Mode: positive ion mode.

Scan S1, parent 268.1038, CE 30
57.0334 15
73.0285 10
85.0286 12
136.0618 999 C5H6N5+ protonated adenine
178.0588 17
226.8490 37
268.1043 391 precursor
What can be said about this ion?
Likely Adenosine, Nc1ncnc2c1ncn2C1OC(CO)C(O)C1O (C10H13N5O4, [M+H]+).
Possible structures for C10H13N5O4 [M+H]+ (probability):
Adenosine, Nc1ncnc2c1ncn2C1OC(CO)C(O)C1O (0.78)
none of these (0.22)

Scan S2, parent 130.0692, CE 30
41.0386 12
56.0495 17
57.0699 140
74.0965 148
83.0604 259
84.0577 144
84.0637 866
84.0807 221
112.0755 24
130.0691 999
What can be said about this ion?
Ion formula C5H9N2O2+; adduct and structure open. The selected precursor is its M+1 isotope peak.

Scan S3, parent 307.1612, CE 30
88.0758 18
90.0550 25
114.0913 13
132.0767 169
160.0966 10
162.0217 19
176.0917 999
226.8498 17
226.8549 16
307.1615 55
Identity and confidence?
Tentative formulas, best first: C11H23N4O6+ (83% of fragment height). Top candidate: [M+H]+ of C11H22N4O6. If C11H23N4O6+: assigned ions: 176.0917 C7H14NO4+, 132.0767 C4H10N3O2+.

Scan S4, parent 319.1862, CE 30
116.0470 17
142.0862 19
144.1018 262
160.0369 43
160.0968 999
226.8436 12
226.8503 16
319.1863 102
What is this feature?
The ion at 160.0968 would be the monomer if this is a proton-bound dimer. Tentative formulas, best first: C14H27N2O6+ (89% of fragment height). Top candidate: [M+H]+ of C14H26N2O6. If C14H27N2O6+: fragments: 160.0968 C7H14NO3+, 144.1018 C7H14NO2+.

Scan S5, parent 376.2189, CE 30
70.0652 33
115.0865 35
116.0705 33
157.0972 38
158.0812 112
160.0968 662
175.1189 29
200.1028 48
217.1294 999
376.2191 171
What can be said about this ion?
Fragments with one fitting formula: 160.0968 C7H14NO3+, 158.0812 C7H12NO3+.

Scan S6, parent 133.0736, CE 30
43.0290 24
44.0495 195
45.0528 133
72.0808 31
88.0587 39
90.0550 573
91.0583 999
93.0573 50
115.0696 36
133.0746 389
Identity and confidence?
Fragments with one fitting formula: 90.0550 C3H8NO2+, 44.0495 C2H6N+.

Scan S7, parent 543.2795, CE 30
141.0185 182 C6H5O4+
226.8519 204
253.1953 167 C19H25+
271.2057 472 C19H27O+
313.2155 228 C21H29O2+
331.2267 999 C21H31O3+
349.2372 254 C21H33O4+
366.9469 183
489.2491 146 C27H37O8+
507.2590 153 C27H39O9+
Which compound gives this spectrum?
Likely formula C27H42O11 ([M+H]+, ion C27H43O11+).
Possible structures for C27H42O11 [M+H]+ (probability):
Cortolone-3-glucuronide, CC12CC(OC3OC(C(=O)O)C(O)C(O)C3O)CCC1CCC1C2C(=O)CC2(C)C1CCC2(O)C(O)CO (0.49)
CC12CCC(OC3OC(C(=O)O)C(O)C(O)C3O)CC1CCC1C2C(=O)CC2(C)C1CCC2(O)C(O)CO (0.12)
none of these (0.39)

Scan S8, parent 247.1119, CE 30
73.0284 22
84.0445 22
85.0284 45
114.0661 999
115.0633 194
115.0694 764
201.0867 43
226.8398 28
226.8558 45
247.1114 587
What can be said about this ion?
Likely formula C9H15N3O5 ([M+H]+, ion C9H16N3O5+). The selected precursor is its M+1 isotope peak.

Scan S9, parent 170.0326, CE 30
109.0761 50
124.0759 37
124.0869 198
152.0221 593 C4H7KN3O+
152.0705 109
170.0327 999 precursor
Annotation?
Likely formula C4H9N3O2 ([M+K]+, ion C4H9KN3O2+). This ion alone may not settle the call.

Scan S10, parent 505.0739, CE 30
85.0285 78 C4H5O2+
89.0597 19 C4H9O2+
226.8419 36
226.8460 23
226.8489 61
226.8533 16
226.8577 28
329.0421 242 C15H14KO6+
505.0741 999 precursor
Best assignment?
Likely formula C21H22O12 ([M+K]+, ion C21H22KO12+). This ion alone may not settle the call.

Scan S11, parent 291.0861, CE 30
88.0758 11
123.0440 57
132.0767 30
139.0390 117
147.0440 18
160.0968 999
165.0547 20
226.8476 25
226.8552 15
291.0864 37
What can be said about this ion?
Ion formula C15H15O6+; adduct and structure open. Much of the strong signal is not assigned to this ion.

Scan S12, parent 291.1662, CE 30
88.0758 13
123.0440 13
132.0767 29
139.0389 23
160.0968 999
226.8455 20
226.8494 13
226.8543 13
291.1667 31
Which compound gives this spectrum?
Fragments with one fitting formula: 160.0968 C7H14NO3+. Tentative formulas, best first: C11H23N4O5+ (81% of fragment height). Top candidate: [M+H]+ of C11H22N4O5.

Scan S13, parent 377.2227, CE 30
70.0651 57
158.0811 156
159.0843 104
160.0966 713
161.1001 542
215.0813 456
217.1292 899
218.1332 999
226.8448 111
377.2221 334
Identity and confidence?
Fragments with one fitting formula: 160.0966 C7H14NO3+, 158.0811 C7H12NO3+, 70.0651 C4H8N+.

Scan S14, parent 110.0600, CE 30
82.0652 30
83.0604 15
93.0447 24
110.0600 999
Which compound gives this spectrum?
Ion formula C6H8NO+; adduct and structure open. May be an in-source fragment.

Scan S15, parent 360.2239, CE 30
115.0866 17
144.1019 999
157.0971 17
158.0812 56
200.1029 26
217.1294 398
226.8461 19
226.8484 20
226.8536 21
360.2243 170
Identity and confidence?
Fragments with one fitting formula: 158.0812 C7H12NO3+, 144.1019 C7H14NO2+.

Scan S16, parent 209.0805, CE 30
100.0394 159
123.0440 290 C7H7O2+
125.0345 491
131.0491 436 C9H7O+
149.0597 999 C9H9O2+
163.0504 116
167.0453 142
191.0450 313
191.0701 127 C11H11O3+
209.0814 186 precursor
Identity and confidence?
Best ion formula, uncertain: C11H13O4+. The call may need more than this one scan.
Possible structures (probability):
5-(3,4-Dihydroxybenzyl)-4,5-dihydrofuran-2(3H)-one, O=C1CCC(Cc2ccc(O)c(O)c2)O1 as [M+H]+ (0.24)
4-Hydroxy-(3',4'-dihydroxyphenyl)-valeric acid, O=C(O)CCC(O)Cc1ccc(O)c(O)c1 as [M+H-H2O]+ (0.08)
none of these (0.68)

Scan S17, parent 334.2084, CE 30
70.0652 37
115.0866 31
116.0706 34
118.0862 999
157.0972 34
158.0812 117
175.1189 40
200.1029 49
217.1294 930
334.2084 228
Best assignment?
Fragments with one fitting formula: 158.0812 C7H12NO3+, 118.0862 C5H12NO2+.

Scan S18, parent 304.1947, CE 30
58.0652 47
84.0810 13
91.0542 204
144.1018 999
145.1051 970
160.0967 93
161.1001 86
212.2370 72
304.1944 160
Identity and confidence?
Fragments with one fitting formula: 160.0967 C7H14NO3+, 144.1018 C7H14NO2+, 91.0542 C7H7+. Commonly read as 91.0542 (benzyl or tropylium), though other structures fit.

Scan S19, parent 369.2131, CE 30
58.0652 113 C3H8N+
84.0808 42 C5H10N+
116.1069 14 C6H14NO+
128.1068 32 C7H14NO+
226.8514 13
241.1546 238 C12H21N2O3+
324.1918 40 C16H26N3O4+
324.3261 77
352.1867 59 C17H26N3O5+
369.2130 999 precursor
Annotation?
Best ion formula, uncertain: C17H29N4O5+.

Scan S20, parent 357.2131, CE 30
70.0652 141 C4H8N+
124.0756 70 C7H10NO+
142.0862 73 C7H12NO2+
152.0706 115 C8H10NO2+
181.0719 119 C7H9N4O2+
226.8425 36
229.1546 125 C11H21N2O3+
289.0407 208
340.1867 47 C16H26N3O5+
357.2133 999 precursor
Identity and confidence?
Best ion formula, uncertain: C16H29N4O5+. This scan alone may not settle the call.

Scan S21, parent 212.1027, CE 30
83.0605 20
96.0683 16
109.0760 153 C6H9N2+
124.0869 999 C6H10N3+
126.1025 18
148.0868 22
166.0974 292 C8H12N3O+
170.0923 292 C7H12N3O2+
194.0923 78 C9H12N3O2+
212.1028 730 precursor
What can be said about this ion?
[M+H]+ of C9H13N3O3; best candidate, uncertain: N-Acetyl-1-methyl-histidine, CC(=O)NC(Cc1cn(C)cn1)C(=O)O.
Possible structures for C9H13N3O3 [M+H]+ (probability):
N-Acetyl-1-methyl-histidine, CC(=O)NC(Cc1cn(C)cn1)C(=O)O (0.52)
N-Acetyl-3-methylhistidine, CC(=O)NC(Cc1cncn1C)C(=O)O (0.05)
none of these (0.43)

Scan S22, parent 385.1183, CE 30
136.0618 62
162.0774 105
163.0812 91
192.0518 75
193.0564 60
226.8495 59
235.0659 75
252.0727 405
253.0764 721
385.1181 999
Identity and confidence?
Ion formula C14H18N5O8+; adduct and structure open. The selected precursor is its M+1 isotope peak.

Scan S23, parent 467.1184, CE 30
85.0285 60 C4H5O2+
123.0440 482 C7H7O2+
139.0389 999 C7H7O3+
147.0440 120 C9H7O2+
165.0546 151 C9H9O3+
226.8495 60
273.0757 125 C15H13O5+
291.0863 374 C15H15O6+
449.1077 70 C21H21O11+
467.1169 94 precursor
Annotation?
[M+H]+ of C21H22O12; a weak lead is Epicatechin-7-glucuronide, O=C(O)C1OC(Oc2cc(O)c3c(c2)OC(c2ccc(O)c(O)c2)C(O)C3)C(O)C(O)C1O or something close to it.

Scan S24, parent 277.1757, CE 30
58.0653 12
59.0730 12
88.0758 10
114.0661 32
118.0862 999 C5H12NO2+
128.0706 17
160.0968 749 C7H14NO3+
226.8560 13
232.0948 15
277.1758 125 precursor
Which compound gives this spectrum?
Best ion formula, uncertain: C12H25N2O5+.
Possible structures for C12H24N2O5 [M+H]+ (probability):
CC(C)(CC(=O)O)NC(=O)CCN(CCO)CCO (0.20)
CCOC(=O)COCCNCCC(=O)NCCOC (0.04)
CCCN(CC(=O)O)C(O)C(NC(=O)OC)C(C)C (0.04)
none of these (0.72)

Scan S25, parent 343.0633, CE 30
167.0314 681 C6H8NaO4+
199.0215 55 C6H8NaO6+
226.8401 26
226.8560 40
240.2322 44
343.0637 999 precursor
Annotation?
Likely formula C12H16O10 ([M+Na]+, ion C12H16NaO10+).

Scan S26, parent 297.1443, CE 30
94.0651 14
116.0470 21
138.0549 999 C7H8NO2+
160.0368 53
297.1436 37 precursor
Best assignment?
Likely formula C14H20N2O5 ([M+H]+, ion C14H21N2O5+).

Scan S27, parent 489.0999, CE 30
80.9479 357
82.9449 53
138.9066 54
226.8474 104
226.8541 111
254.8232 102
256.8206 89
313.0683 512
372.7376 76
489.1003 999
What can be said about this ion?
Best ion formula, uncertain: C21H22NaO12+.

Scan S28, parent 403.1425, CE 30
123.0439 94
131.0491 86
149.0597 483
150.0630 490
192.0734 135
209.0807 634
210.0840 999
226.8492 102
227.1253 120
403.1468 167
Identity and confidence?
Ion formula C17H24NO10+; adduct and structure open. The selected precursor is its M+1 isotope peak.

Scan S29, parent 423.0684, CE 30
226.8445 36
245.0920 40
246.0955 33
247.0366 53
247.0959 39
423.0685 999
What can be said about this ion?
Ion formula C17H20KO10+; adduct and structure open. This ion alone may not settle the call.

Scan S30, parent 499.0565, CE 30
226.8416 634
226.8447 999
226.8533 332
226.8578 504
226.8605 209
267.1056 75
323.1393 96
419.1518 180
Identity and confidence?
Reads as inorganic or metal-containing ion.
